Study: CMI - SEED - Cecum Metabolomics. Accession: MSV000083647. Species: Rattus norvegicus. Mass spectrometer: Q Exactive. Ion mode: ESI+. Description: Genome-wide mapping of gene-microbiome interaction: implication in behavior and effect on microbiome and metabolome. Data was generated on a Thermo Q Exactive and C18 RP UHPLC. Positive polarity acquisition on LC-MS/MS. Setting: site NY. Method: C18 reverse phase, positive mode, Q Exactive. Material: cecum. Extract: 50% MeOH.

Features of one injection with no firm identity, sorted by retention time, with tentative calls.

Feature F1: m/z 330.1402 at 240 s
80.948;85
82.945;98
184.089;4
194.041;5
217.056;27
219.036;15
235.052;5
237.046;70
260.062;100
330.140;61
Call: Ion formula C12H20N5O6+; adduct and structure open. This ion alone may not settle the call. Much of the strong signal is not assigned to this ion.

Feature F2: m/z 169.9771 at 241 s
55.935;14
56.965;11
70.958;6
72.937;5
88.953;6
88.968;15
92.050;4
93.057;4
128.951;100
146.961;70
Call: Likely inorganic or metal-containing ion. (p = 0.80)

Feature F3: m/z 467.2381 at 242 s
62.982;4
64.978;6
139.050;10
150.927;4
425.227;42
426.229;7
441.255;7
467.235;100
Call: Candidate ion formulas, none certain: C23H35N2O8+ (score 0.10, explains 45%). Mass differences fit C2H2O to 425.227. Fragments with one fitting formula: 139.050 C6H7N2O2+.

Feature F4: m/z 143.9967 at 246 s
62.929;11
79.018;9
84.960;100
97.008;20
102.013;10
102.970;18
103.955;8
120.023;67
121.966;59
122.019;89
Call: Likely inorganic or metal-containing ion. This scan alone may not settle the call. (p = 0.78)

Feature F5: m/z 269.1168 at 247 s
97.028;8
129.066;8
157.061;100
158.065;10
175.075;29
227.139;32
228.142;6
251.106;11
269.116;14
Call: Ion formula C17H17O3+; adduct and structure open. This scan alone may not settle the call. Much of the strong signal is not assigned to this ion.

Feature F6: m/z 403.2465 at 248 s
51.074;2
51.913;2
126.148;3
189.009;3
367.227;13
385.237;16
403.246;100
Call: Ion formula C24H35O5+; adduct and structure open. Class: Steroids and steroid derivatives. This scan alone may not settle the call. (p = 0.97).
Chance of each structure for C24H34O5 [M+H]+: Dehydrocholic acid, CC(CCC(=O)O)C1CCC2C3C(=O)CC4CC(=O)CCC4(C)C3CC(=O)C12C: 14%; 1,3,7-Trioxo-5beta-cholan-24-oic Acid, CC(CCC(=O)O)C1CCC2C3C(=O)CC4CC(=O)CC(=O)C4(C)C3CCC12C: 5%; something else: 81%
Peak formulas, by exact mass: 367.227 C24H31O3+; 385.237 C24H33O4+; 403.246 C24H35O5+ (precursor)

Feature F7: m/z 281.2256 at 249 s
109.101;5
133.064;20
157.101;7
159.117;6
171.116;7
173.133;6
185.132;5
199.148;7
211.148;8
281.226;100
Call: Best ion formula, uncertain: C21H29+. This scan alone may not settle the call. (p = 0.87).
Chance of each structure for C21H32O2 [M+H-2H2O]+: pregnenolone, CC(=O)C1CCC2C3CC=C4CC(O)CCC4(C)C3CCC12C: 9%; C=CC1(O)CCC2C3CC=C4CC(O)CCC4(C)C3CCC21C: 4%; something else: 87%
Peak formulas, by exact mass: 109.101 C8H13+; 157.101 C12H13+; 159.117 C12H15+; 171.116 C13H15+; 173.133 C13H17+; 185.132 C14H17+; 199.148 C15H19+; 211.148 C16H19+; 281.226 C21H29+ (precursor)

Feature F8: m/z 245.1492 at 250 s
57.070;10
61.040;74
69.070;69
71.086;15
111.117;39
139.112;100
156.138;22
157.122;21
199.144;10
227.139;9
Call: Tentatively 2-(carbamoylcarbamoyl)-2-ethyl-3-methylhexanoic acid, CCCC(C)C(CC)(C(=O)O)C(=O)NC(N)=O (C11H20N2O4, [M+H]+). Class: Carboxylic acids and derivatives. (p = 0.67).
Chance of each structure for C11H20N2O4 [M+H]+: 2-(carbamoylcarbamoyl)-2-ethyl-3-methylhexanoic acid, CCCC(C)C(CC)(C(=O)O)C(=O)NC(N)=O: 67%; something else: 33%
Peak formulas, by exact mass: 57.070 C4H9+; 69.070 C5H9+; 71.086 C5H11+; 111.117 C8H15+; 139.112 C9H15O+; 156.138 C9H18NO+; 157.122 C9H17O2+; 199.144 C10H19N2O2+; 227.139 C11H19N2O3+

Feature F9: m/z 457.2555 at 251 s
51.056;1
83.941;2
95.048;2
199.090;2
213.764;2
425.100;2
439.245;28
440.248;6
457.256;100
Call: Best ion formula, uncertain: C25H38NaO6+. (p = 0.76).
Peak formulas, by exact mass: 439.245 C25H36NaO5+; 457.256 C25H38NaO6+ (precursor)

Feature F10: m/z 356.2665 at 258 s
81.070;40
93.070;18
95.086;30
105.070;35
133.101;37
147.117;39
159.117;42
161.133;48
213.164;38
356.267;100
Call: Best ion formula, uncertain: C24H35O2+. The selected precursor is its M+1 isotope peak. (p = 0.83)

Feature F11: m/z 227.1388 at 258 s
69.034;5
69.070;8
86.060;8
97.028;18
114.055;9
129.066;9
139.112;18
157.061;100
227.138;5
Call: [M+H]+ of C11H18N2O3, probably pentobarbital, CCCC(C)C1(CC)C(=O)NC(=O)NC1=O. Class: Diazines. (p = 0.83).
Chance of each structure for C11H18N2O3 [M+H]+: pentobarbital, CCCC(C)C1(CC)C(=O)NC(=O)NC1=O: 83%; 5-ethyl-5-pentan-3-yl-1,3-diazinane-2,4,6-trione, CCC(CC)C1(CC)C(=O)NC(=O)NC1=O: 4%; Amobarbital, CCC1(CCC(C)C)C(=O)N=C(O)NC1=O: 3%; something else: 10%
Peak formulas, by exact mass: 69.034 C4H5O+; 69.070 C5H9+; 86.060 C4H8NO+; 97.028 C5H5O2+; 114.055 C5H8NO2+; 129.066 C5H9N2O2+; 139.112 C9H15O+; 157.061 C6H9N2O3+ from *C1(CC)C(=O)NC(=O)NC1=O; 227.138 C11H19N2O3+ (precursor)

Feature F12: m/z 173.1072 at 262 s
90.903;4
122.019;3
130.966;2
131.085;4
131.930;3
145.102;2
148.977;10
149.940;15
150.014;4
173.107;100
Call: Ion formula C11H13N2+; adduct and structure open. This scan alone may not settle the call.

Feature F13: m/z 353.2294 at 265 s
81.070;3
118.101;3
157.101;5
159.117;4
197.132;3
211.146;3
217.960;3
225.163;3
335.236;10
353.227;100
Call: Fragments with one fitting formula: 159.117 C12H15+, 157.101 C12H13+, 81.070 C6H9+.

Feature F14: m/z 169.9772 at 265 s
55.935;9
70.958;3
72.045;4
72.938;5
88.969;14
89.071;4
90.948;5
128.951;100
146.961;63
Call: Likely inorganic or metal-containing ion. (p = 0.80)

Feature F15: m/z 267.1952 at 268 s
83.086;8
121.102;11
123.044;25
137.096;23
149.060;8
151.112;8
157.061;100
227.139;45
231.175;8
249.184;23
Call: Best ion formula, uncertain: C16H27O3+. Much of the strong signal is not assigned to this ion.

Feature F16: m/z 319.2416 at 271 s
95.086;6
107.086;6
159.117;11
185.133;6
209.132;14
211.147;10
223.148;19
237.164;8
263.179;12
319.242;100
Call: Best ion formula, uncertain: C24H31+. This ion alone may not settle the call. (p = 0.89).
Peak formulas, by exact mass: 95.086 C7H11+; 107.086 C8H11+; 159.117 C12H15+; 185.133 C14H17+; 209.132 C16H17+; 223.148 C17H19+; 237.164 C18H21+; 263.179 C20H23+; 319.242 C24H31+ (precursor)

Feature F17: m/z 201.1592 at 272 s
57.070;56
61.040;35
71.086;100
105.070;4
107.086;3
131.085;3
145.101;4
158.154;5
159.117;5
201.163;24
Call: Ion C10H21N2O2+, likely [M+H]+ of C10H20N2O2; structure open. (p = 0.89).
Peak formulas, by exact mass: 57.070 C4H9+; 71.086 C5H11+; 105.070 C8H9+; 158.154 C9H20NO+

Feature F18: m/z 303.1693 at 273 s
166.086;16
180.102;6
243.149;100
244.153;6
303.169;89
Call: [M+H]+ of C17H22N2O3; a weak lead is CCC1=C(C)C(=O)NC1=Cc1[nH]c(C)c(CCC(=O)O)c1C or something close to it. Class: Tetrapyrroles and derivatives. (p = 0.51).
Chance of each structure for C17H22N2O3 [M+H]+: CCC1=C(C)C(=O)NC1=Cc1[nH]c(C)c(CCC(=O)O)c1C: 29%; CCC1=C(CC)C(=Cc2[nH]cc(CCC(=O)O)c2C)NC1=O: 5%; CCC1=C(C)C(=O)NC1=Cc1cc(C)c(CCCC(=O)O)[nH]1: 4%; something else: 62%
Peak formulas, by exact mass: 166.086 C9H12NO2+; 180.102 C10H14NO2+; 243.149 C15H19N2O+; 303.169 C17H23N2O3+ (precursor)

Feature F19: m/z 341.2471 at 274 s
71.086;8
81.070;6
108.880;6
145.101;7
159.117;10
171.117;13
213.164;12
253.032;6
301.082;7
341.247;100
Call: Best ion formula, uncertain: C23H33O2+. (p = 0.86).
Chance of each structure for C23H32O2 [M+H]+: CC(=O)Cc1cc2c(cc1C(C)C)CCC1C(C)(C=O)CCCC21C: 9%; C#CC1(C(C)=O)CCC2C3CC=C4CC(O)CCC4(C)C3CCC21C: 4%; C=C1CCC(C(C)C=CC(=O)OC)C2C1CCC1=CCCC3(C)C1C23: 4%; something else: 83%
Peak formulas, by exact mass: 71.086 C5H11+; 81.070 C6H9+; 145.101 C11H13+; 159.117 C12H15+; 171.117 C13H15+; 213.164 C16H21+; 341.247 C23H33O2+ (precursor)

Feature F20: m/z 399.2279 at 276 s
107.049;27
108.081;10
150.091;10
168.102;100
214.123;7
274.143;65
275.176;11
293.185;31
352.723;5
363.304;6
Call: Ion C23H31N2O4+, likely [M+H]+ of C23H30N2O4; structure open. (p = 0.83).
Peak formulas, by exact mass: 107.049 C7H7O+; 108.081 C7H10N+; 150.091 C9H12NO+; 168.102 C9H14NO2+; 214.123 C14H16NO+; 274.143 C16H20NO3+; 275.176 C16H23N2O2+; 293.185 C16H25N2O3+

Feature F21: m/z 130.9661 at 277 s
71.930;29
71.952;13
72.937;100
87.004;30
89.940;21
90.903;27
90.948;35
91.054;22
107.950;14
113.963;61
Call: Likely inorganic or metal-containing ion. (p = 0.80)

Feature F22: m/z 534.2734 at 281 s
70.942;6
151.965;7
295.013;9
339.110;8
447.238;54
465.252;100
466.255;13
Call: Candidate ion formulas, none certain: C25H44NO9S+ (score 0.19, explains 84%).

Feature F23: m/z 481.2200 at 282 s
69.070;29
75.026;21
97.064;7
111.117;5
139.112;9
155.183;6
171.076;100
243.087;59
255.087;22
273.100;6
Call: Fragments with one fitting formula: 171.076 C7H11N2O3+, 139.112 C9H15O+, 111.117 C8H15+, 97.064 C6H9O+, 69.070 C5H9+.

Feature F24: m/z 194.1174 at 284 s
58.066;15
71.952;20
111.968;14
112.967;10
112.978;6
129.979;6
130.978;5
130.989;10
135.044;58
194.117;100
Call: Ion C11H16NO2+, likely [M]+ of C11H16NO2; structure open. (p = 0.80).
Chance of each structure for C11H16NO2 [M]+: (4-carboxyphenyl)methyl-trimethylazanium, C[N+](C)(C)Cc1ccc(C(=O)O)cc1: 48%; (3-carboxyphenyl)methyl-trimethylazanium, C[N+](C)(C)Cc1cccc(C(=O)O)c1: 3%; something else: 49%
Peak formulas, by exact mass: 58.066 C3H8N+; 135.044 C8H7O2+; 194.117 C11H16NO2+ (precursor)

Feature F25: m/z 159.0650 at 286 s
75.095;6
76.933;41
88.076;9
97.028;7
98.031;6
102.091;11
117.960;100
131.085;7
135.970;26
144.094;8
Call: Likely inorganic or metal-containing ion. This scan alone may not settle the call. (p = 0.78)

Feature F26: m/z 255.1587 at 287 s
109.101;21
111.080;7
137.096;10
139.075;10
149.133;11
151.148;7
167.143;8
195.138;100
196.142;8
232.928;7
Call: Ion C14H23O4+, likely [M+H]+ of C14H22O4; structure open. (p = 0.88).
Peak formulas, by exact mass: 109.101 C8H13+; 111.080 C7H11O+; 137.096 C9H13O+; 139.075 C8H11O2+; 149.133 C11H17+; 151.148 C11H19+; 167.143 C11H19O+; 195.138 C12H19O2+

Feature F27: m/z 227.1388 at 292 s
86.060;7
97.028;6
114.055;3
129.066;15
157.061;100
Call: [M+H]+ of C11H18N2O3, probably pentobarbital, CCCC(C)C1(CC)C(=O)NC(=O)NC1=O. Class: Azolidines. (p = 0.73).
Chance of each structure for C11H18N2O3 [M+H]+: pentobarbital, CCCC(C)C1(CC)C(=O)NC(=O)NC1=O: 73%; something else: 27%
Peak formulas, by exact mass: 86.060 C4H8NO+; 97.028 C5H5O2+; 129.066 C5H9N2O2+; 157.061 C6H9N2O3+ from *C1(CC)C(=O)NC(=O)NC1=O

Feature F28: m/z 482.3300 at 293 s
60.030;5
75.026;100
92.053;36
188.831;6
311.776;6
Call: [M+H]+ of C27H47NO4S; a weak lead is CSCCNC(=O)CCC(C)C1CCC2C3C(O)C(O)C4CC(O)CCC4(C)C3CCC12C or something close to it. Class: Steroids and steroid derivatives. This scan alone may not settle the call. (p = 0.51).
Chance of each structure for C27H47NO4S [M+H]+: CSCCNC(=O)CCC(C)C1CCC2C3C(O)C(O)C4CC(O)CCC4(C)C3CCC12C: 37%; CSCCNC(=O)CCC(C)C1CCC2C3C(O)CC4CC(O)CCC4(C)C3CC(O)C12C: 21%; something else: 42%
Peak formulas, by exact mass: 75.026 C3H7S+; 92.053 C3H10NS+

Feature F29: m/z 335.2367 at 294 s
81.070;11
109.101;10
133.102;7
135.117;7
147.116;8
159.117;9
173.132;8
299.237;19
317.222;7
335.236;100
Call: Best ion formula, uncertain: C24H31O+. (p = 0.76).
Peak formulas, by exact mass: 81.070 C6H9+; 109.101 C8H13+; 133.102 C10H13+; 135.117 C10H15+; 147.116 C11H15+; 159.117 C12H15+; 173.132 C13H17+; 335.236 C24H31O+ (precursor)

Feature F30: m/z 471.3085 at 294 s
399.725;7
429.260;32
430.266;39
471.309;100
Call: Best ion formula, uncertain: C27H44NaO5+. This scan alone may not settle the call.
